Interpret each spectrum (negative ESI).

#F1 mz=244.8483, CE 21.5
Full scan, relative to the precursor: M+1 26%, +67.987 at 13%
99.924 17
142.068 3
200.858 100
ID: Reads as inorganic or metal-containing ion. A better scan would help confirm this. (p = 0.78). RT = 2376 s

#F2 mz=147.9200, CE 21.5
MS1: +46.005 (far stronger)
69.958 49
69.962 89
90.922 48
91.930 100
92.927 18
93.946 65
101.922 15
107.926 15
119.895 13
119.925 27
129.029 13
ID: Reads as inorganic or metal-containing ion. (p = 0.80). RT = 2376 s

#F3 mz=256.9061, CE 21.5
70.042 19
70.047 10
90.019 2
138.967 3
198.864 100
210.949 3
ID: Reads as inorganic or metal-containing ion. A better scan would help confirm this. (p = 0.78). RT = 2376 s

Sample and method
Sample origin: Solanum lycopersicum
MS platform: Thermo Q Exactive Plus Orbitrap
Preparation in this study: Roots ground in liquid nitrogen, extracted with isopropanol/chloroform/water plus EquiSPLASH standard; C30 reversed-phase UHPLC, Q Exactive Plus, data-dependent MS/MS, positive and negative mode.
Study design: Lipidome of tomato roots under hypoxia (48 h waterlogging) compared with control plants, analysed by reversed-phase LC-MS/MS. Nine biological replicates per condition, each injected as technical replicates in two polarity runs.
Treatment: hypoxia (48 h waterlogging)
Extract: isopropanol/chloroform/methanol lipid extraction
Strain: Moneymaker
Method: C30 reversed phase, negative mode
Material: roots
Title: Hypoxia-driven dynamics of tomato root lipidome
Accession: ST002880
